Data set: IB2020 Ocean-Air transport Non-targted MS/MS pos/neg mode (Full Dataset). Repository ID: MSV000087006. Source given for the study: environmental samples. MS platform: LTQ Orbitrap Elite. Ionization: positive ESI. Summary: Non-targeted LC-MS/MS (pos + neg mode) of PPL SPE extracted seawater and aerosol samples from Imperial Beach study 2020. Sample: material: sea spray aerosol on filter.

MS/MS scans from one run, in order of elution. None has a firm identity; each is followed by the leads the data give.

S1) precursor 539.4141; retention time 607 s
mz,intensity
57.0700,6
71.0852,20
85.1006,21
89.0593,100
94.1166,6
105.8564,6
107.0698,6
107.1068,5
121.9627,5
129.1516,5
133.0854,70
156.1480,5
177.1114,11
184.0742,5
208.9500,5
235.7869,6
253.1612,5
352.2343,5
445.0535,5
[M+H]+ of C28H58O9; a weak lead is Octaethylene glycol monododecyl ether, CCCCCCCCCCCCOCCOCCOCCOCCOCCOCCOCCOCCO or something close to it. Class: Organooxygen compounds. (p = 0.68).
Candidates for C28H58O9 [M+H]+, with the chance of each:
- Octaethylene glycol monododecyl ether, CCCCCCCCCCCCOCCOCCOCCOCCOCCOCCOCCOCCO (0.68)
- other (0.32)
Peak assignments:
- 57.0700 C4H9+
- 71.0852 C5H11+
- 85.1006 C6H13+
- 89.0593 C4H9O2+
- 107.0698 C4H11O3+
- 133.0854 C6H13O3+
- 177.1114 C8H17O4+

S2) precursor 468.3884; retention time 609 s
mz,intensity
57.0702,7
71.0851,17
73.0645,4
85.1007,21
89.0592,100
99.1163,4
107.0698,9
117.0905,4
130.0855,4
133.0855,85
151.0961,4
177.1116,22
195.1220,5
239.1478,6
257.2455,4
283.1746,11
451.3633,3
Likely formula C24H50O7 ([M+NH4]+, ion C24H54NO7+). Class: Organooxygen compounds. (p = 0.81).
Candidates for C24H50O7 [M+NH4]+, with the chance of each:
- Hexaethylene glycol monododecyl ether, CCCCCCCCCCCCOCCOCCOCCOCCOCCOCCO (0.38)
- CCCCCCCCCCC(C)OCCOCCOCCOCCOCCOCCO (in silico) (0.05)
- other (0.57)
Peak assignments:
- 57.0702 C4H9+
- 71.0851 C5H11+
- 73.0645 C4H9O+
- 85.1007 C6H13+
- 107.0698 C4H11O3+
- 117.0905 C6H13O2+
- 151.0961 C6H15O4+
- 195.1220 C8H19O5+
- 239.1478 C10H23O6+
- 283.1746 C12H27O7+ (C12H27N lost)

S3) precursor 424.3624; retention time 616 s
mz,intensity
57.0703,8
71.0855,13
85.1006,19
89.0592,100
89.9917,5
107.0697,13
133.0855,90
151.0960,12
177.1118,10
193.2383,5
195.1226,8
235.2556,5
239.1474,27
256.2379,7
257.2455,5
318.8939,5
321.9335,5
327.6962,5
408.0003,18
Likely Laureth-5, CCCCCCCCCCCCOCCOCCOCCOCCOCCO or a close isomer (C22H46O6, [M+NH4]+). Class: Organooxygen compounds. (p = 0.75).
Candidates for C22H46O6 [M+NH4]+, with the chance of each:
- Laureth-5, CCCCCCCCCCCCOCCOCCOCCOCCOCCO (0.47)
- CCCCCCCCCCC(C)OCCOCCOCCOCCOCCO (0.17)
- CCCCCCCCCC(CC)OCCOCCOCCOCCOCCO (0.09)
- CCCCCCCC(CCCC)OCCOCCOCCOCCOCCO (0.04)
- other (0.23)
Peak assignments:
- 57.0703 C4H9+
- 71.0855 C5H11+
- 85.1006 C6H13+
- 107.0697 C4H11O3+
- 151.0960 C6H15O4+
- 195.1226 C8H19O5+
- 239.1474 C10H23O6+ (C12H27N lost)

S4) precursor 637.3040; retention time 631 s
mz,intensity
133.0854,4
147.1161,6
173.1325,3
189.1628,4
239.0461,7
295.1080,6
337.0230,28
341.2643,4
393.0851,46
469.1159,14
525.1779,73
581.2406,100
Tentatively CC(C)(C)c1ccc(OP2(=O)OCC3(CO2)COP(=O)(Oc2ccc(C(C)(C)C)cc2C(C)(C)C)OC3)c(C(C)(C)C)c1 (C33H50O8P2, [M+H]+). (p = 0.63).
Candidates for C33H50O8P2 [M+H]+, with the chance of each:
- CC(C)(C)c1ccc(OP2(=O)OCC3(CO2)COP(=O)(Oc2ccc(C(C)(C)C)cc2C(C)(C)C)OC3)c(C(C)(C)C)c1 (0.63)
- other (0.37)
Peak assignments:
- 147.1161 C11H15+
- 189.1628 C14H21+
- 239.0461 C11H12O4P+
- 295.1080 C15H20O4P+
- 337.0230 C11H15O8P2+
- 393.0851 C15H23O8P2+
- 469.1159 C21H27O8P2+ (C12H24 lost)
- 525.1779 C25H35O8P2+ (C8H16 lost)
- 581.2406 C29H43O8P2+ (C4H8 lost)

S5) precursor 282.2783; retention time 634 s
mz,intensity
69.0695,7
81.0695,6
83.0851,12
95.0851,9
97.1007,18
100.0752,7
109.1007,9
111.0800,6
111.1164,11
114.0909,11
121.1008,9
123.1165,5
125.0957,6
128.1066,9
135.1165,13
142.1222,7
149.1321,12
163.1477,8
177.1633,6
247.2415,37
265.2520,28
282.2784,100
Tentatively the lipid FA 18:1 amide (C18H35NO, [M+H]+). (p = 0.53).
Peak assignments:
- 69.0695 C5H9+
- 81.0695 C6H9+
- 83.0851 C6H11+ (C12H25NO lost)
- 95.0851 C7H11+ (C11H25NO lost)
- 97.1007 C7H13+ (C11H23NO lost)
- 100.0752 C5H10NO+ (C13H26 lost)
- 109.1007 C8H13+ (C10H23NO lost)
- 111.0800 C7H11O+ (C11H25N lost)
- 111.1164 C8H15+ (C10H21NO lost)
- 114.0909 C6H12NO+ (C12H24 lost)
- 121.1008 C9H13+ (C9H23NO lost)
- 123.1165 C9H15+ (C9H21NO lost)
- 125.0957 C8H13O+ (C10H23N lost)
- 128.1066 C7H14NO+ (C11H22 lost)
- 135.1165 C10H15+ (C8H21NO lost)
- 142.1222 C8H16NO+ (C10H20 lost)
- 149.1321 C11H17+ (C7H19NO lost)
- 247.2415 C18H31+ (H2O + NH3 lost)
- 265.2520 C18H33O+ (NH3 lost)
- 282.2784 C18H36NO+ (precursor)

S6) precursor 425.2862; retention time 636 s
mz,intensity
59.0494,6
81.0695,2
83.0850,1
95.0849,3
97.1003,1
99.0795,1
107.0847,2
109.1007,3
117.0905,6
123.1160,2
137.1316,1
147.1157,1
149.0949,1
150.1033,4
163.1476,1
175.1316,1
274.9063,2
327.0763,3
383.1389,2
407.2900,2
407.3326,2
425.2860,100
[M+Na]+ of C22H42O6; a weak lead is Span 40, CCCCCCCCCCCCCCCC(=O)OCC(O)C1OCC(O)C1O or something close to it. This scan alone may not settle the call. (p = 0.54).
Candidates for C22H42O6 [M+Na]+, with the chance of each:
- Span 40, CCCCCCCCCCCCCCCC(=O)OCC(O)C1OCC(O)C1O (0.54)
- other (0.46)
Peak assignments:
- 59.0494 C3H7O+
- 81.0695 C6H9+
- 83.0850 C6H11+
- 95.0849 C7H11+
- 97.1003 C7H13+
- 99.0795 C6H11O+
- 107.0847 C8H11+
- 109.1007 C8H13+
- 117.0905 C6H13O2+
- 123.1160 C9H15+
- 137.1316 C10H17+
- 147.1157 C11H15+
- 149.0949 C10H13O+
- 150.1033 C10H14O+•
- 163.1476 C12H19+
- 175.1316 C9H19O3+
- 425.2860 C22H42NaO6+ (precursor)

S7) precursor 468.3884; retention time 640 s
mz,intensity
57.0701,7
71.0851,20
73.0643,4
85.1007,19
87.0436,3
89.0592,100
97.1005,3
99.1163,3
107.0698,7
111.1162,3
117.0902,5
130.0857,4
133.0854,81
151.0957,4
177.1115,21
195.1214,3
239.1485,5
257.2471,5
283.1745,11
[M+NH4]+ of C24H50O7; a weak lead is Hexaethylene glycol monododecyl ether, CCCCCCCCCCCCOCCOCCOCCOCCOCCOCCO or something close to it. (p = 0.56).
Candidates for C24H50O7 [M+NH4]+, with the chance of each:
- Hexaethylene glycol monododecyl ether, CCCCCCCCCCCCOCCOCCOCCOCCOCCOCCO (0.56)
- other (0.44)
Peak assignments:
- 57.0701 C4H9+
- 71.0851 C5H11+
- 85.1007 C6H13+
- 107.0698 C4H11O3+
- 117.0902 C6H13O2+
- 151.0957 C6H15O4+
- 239.1485 C10H23O6+
- 257.2471 C16H33O2+
- 283.1745 C12H27O7+ (C12H27N lost)

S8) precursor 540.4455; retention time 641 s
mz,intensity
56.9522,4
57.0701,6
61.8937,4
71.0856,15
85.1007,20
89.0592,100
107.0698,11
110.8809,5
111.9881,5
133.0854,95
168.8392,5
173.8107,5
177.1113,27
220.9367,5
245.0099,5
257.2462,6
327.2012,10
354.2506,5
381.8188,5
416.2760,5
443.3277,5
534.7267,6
[M+NH4]+ of C28H58O8; a weak lead is CCCCCCCCCCCCCCOCCOCCOCCOCCOCCOCCOCCO or something close to it. (p = 0.57).
Candidates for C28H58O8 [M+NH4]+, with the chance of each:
- CCCCCCCCCCCCCCOCCOCCOCCOCCOCCOCCOCCO (0.57)
- other (0.43)
Peak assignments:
- 57.0701 C4H9+
- 71.0856 C5H11+
- 85.1007 C6H13+
- 107.0698 C4H11O3+
- 257.2462 C16H33O2+
- 327.2012 C14H31O8+

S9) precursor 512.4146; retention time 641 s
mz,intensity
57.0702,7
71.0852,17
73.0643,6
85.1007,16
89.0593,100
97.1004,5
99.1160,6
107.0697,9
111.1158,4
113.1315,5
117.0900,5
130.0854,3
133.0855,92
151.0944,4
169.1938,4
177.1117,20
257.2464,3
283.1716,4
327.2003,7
[M+NH4]+ of C26H54O8; a weak lead is Dodecylheptaglycol, CCCCCCCCCCCCOCCOCCOCCOCCOCCOCCOCCO or something close to it. Class: Organooxygen compounds. (p = 0.68).
Candidates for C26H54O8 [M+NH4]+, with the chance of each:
- Dodecylheptaglycol, CCCCCCCCCCCCOCCOCCOCCOCCOCCOCCOCCO (0.68)
- other (0.32)
Peak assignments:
- 57.0702 C4H9+
- 71.0852 C5H11+
- 73.0643 C4H9O+
- 85.1007 C6H13+
- 89.0593 C4H9O2+
- 97.1004 C7H13+
- 99.1160 C7H15+
- 107.0697 C4H11O3+
- 113.1315 C8H17+
- 117.0900 C6H13O2+
- 133.0855 C6H13O3+
- 177.1117 C8H17O4+
- 327.2003 C14H31O8+ (C12H27N lost)

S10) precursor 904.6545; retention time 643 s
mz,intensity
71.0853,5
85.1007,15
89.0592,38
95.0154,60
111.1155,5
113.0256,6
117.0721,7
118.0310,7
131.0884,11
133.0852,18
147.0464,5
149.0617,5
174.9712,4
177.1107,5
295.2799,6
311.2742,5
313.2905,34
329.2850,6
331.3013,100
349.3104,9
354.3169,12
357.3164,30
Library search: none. No confident formula. Small ions: 133.0852 C6H13O3+, 89.0592 C4H9O2+, 85.1007 C6H13+.

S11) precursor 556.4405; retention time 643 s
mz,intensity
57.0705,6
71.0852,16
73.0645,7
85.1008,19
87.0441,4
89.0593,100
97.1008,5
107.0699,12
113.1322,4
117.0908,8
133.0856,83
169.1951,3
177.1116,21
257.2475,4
[M+NH4]+ of C28H58O9; a weak lead is Octaethylene glycol monododecyl ether, CCCCCCCCCCCCOCCOCCOCCOCCOCCOCCOCCOCCO or something close to it. Class: Organooxygen compounds. (p = 0.56).
Candidates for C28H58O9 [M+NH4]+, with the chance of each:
- Octaethylene glycol monododecyl ether, CCCCCCCCCCCCOCCOCCOCCOCCOCCOCCOCCOCCO (0.56)
- other (0.44)
Peak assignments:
- 57.0705 C4H9+
- 71.0852 C5H11+
- 73.0645 C4H9O+
- 85.1008 C6H13+
- 89.0593 C4H9O2+
- 97.1008 C7H13+
- 107.0699 C4H11O3+
- 117.0908 C6H13O2+
- 133.0856 C6H13O3+
- 177.1116 C8H17O4+

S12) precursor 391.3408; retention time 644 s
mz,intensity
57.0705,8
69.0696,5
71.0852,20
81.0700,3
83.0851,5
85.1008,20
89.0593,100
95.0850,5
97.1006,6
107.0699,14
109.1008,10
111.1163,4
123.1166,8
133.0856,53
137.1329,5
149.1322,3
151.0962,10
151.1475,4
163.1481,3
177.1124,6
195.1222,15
[M+H]+ of C22H46O5; a weak lead is 2-[2-[2-(2-tetradecoxyethoxy)ethoxy]ethoxy]ethanol, CCCCCCCCCCCCCCOCCOCCOCCOCCO or something close to it. Class: Organooxygen compounds. (p = 0.62).
Candidates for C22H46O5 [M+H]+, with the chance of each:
- 2-[2-[2-(2-tetradecoxyethoxy)ethoxy]ethoxy]ethanol, CCCCCCCCCCCCCCOCCOCCOCCOCCO (0.62)
- other (0.38)
Peak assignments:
- 57.0705 C4H9+
- 69.0696 C5H9+
- 71.0852 C5H11+
- 83.0851 C6H11+
- 85.1008 C6H13+
- 95.0850 C7H11+
- 97.1006 C7H13+
- 107.0699 C4H11O3+
- 109.1008 C8H13+
- 123.1166 C9H15+
- 137.1329 C10H17+
- 151.0962 C6H15O4+
- 151.1475 C11H19+
- 195.1222 C8H19O5+ (C14H28 lost)

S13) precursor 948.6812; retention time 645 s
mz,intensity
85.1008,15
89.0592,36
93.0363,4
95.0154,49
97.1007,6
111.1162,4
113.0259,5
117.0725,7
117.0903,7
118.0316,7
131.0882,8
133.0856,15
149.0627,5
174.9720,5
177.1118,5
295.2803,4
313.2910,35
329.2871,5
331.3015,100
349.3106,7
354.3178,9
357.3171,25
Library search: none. No confident formula. Small ions: 133.0856 C6H13O3+, 117.0903 C6H13O2+, 97.1007 C7H13+, 89.0592 C4H9O2+, 85.1008 C6H13+.

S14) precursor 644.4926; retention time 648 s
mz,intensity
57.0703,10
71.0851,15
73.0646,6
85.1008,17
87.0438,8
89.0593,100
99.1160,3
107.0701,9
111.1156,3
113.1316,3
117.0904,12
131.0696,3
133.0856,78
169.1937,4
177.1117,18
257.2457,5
[M+NH4]+ of C32H66O11; a weak lead is CCCCCCCCCCCCOCCOCCOCCOCCOCCOCCOCCOCCOCCOCCO or something close to it. Class: Organooxygen compounds. (p = 0.53).
Candidates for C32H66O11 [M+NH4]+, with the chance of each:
- CCCCCCCCCCCCOCCOCCOCCOCCOCCOCCOCCOCCOCCOCCO (0.53)
- other (0.47)
Peak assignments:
- 57.0703 C4H9+
- 71.0851 C5H11+
- 73.0646 C4H9O+
- 85.1008 C6H13+
- 87.0438 C4H7O2+
- 89.0593 C4H9O2+
- 107.0701 C4H11O3+
- 117.0904 C6H13O2+
- 133.0856 C6H13O3+
- 177.1117 C8H17O4+
- 257.2457 C16H33O2+

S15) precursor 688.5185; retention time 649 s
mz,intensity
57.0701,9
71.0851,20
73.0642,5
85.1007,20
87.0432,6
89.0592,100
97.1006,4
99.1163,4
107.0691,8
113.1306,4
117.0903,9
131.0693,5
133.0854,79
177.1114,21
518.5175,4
[M+NH4]+ of C34H70O12; a weak lead is CCCCCCCCCCCCOCCOCCOCCOCCOCCOCCOCCOCCOCCOCCOCCO or something close to it. Class: Organooxygen compounds. (p = 0.56).
Candidates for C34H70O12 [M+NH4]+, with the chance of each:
- CCCCCCCCCCCCOCCOCCOCCOCCOCCOCCOCCOCCOCCOCCOCCO (0.56)
- other (0.44)
Peak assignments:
- 57.0701 C4H9+
- 71.0851 C5H11+
- 73.0642 C4H9O+
- 85.1007 C6H13+
- 87.0432 C4H7O2+
- 89.0592 C4H9O2+
- 107.0691 C4H11O3+
- 117.0903 C6H13O2+
- 131.0693 C6H11O3+
- 133.0854 C6H13O3+
- 177.1114 C8H17O4+

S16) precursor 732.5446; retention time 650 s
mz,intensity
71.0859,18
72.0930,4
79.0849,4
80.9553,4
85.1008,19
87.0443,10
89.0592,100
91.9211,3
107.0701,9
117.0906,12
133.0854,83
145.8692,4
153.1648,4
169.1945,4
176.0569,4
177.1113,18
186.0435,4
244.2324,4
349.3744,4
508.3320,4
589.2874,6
[M+NH4]+ of C36H74O13; a weak lead is CCCCCCCCCCCCOCCOCCOCCOCCOCCOCCOCCOCCOCCOCCOCCOCCO or something close to it. (p = 0.52).
Candidates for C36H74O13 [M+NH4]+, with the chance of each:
- CCCCCCCCCCCCOCCOCCOCCOCCOCCOCCOCCOCCOCCOCCOCCOCCO (0.38)
- other (0.62)
Peak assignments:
- 71.0859 C5H11+
- 85.1008 C6H13+
- 87.0443 C4H7O2+
- 89.0592 C4H9O2+
- 107.0701 C4H11O3+
- 117.0906 C6H13O2+
- 133.0854 C6H13O3+
- 177.1113 C8H17O4+

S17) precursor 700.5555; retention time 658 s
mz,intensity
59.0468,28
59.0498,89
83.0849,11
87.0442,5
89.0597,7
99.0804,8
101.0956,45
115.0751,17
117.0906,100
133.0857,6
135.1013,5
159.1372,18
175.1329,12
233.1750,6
Likely formula C36H74O11 ([M+NH4]+, ion C36H78NO11+). Class: Organooxygen compounds. (p = 0.84).
Peak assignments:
- 59.0498 C3H7O+
- 83.0849 C6H11+
- 87.0442 C4H7O2+
- 89.0597 C4H9O2+
- 99.0804 C6H11O+
- 101.0956 C6H13O+
- 115.0751 C6H11O2+
- 117.0906 C6H13O2+
- 133.0857 C6H13O3+
- 135.1013 C6H15O3+
- 159.1372 C9H19O2+
- 175.1329 C9H19O3+

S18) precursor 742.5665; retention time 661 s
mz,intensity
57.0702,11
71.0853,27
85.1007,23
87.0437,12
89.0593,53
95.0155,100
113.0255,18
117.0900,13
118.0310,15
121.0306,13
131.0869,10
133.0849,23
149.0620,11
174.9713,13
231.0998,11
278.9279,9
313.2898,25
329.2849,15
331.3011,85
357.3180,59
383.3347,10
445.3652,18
Tentative composition C38H80NO12+. This scan alone may not settle the call.

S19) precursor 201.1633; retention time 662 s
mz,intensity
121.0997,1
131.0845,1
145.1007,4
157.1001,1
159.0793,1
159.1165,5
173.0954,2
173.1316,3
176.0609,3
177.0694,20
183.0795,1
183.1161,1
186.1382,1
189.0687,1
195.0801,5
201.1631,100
Ion formula C15H21+; adduct and structure open.

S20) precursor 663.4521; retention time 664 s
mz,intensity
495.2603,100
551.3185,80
Ion formula C42H64O4P+; adduct and structure open. This scan alone may not settle the call.

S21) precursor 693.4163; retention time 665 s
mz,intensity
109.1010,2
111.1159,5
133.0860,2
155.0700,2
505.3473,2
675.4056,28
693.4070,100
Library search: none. Candidate ion formulas, none certain: C36H62NaO11+, score 0.57; C33H61N2O13+, score 0.15. Top candidate: [M+Na]+ of C36H62O11. If C36H62NaO11+: peaks explained: 675.4056 C36H60NaO10+, 505.3473 C28H50NaO6+, 155.0700 C8H11O3+, 133.0860 C6H13O3+, 111.1159 C8H15+, 109.1010 C8H13+. Losses from the precursor: H2O to 675.4056.

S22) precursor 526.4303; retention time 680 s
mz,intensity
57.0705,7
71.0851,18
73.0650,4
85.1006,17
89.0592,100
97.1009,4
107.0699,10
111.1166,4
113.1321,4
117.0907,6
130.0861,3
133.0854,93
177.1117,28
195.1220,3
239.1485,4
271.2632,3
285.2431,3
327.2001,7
[M+NH4]+ of C27H56O8; a weak lead is CCCCCCCCCCCCCOCCOCCOCCOCCOCCOCCOCCO or something close to it. (p = 0.68).
Candidates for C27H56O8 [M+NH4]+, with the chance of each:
- CCCCCCCCCCCCCOCCOCCOCCOCCOCCOCCOCCO (0.68)
- CC(C)CCCCCCCCCCOCCOCCOCCOCCOCCOCCOCCO (0.04)
- other (0.28)
Peak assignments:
- 57.0705 C4H9+
- 71.0851 C5H11+
- 85.1006 C6H13+
- 107.0699 C4H11O3+
- 117.0907 C6H13O2+
- 327.2001 C14H31O8+ (C13H29N lost)
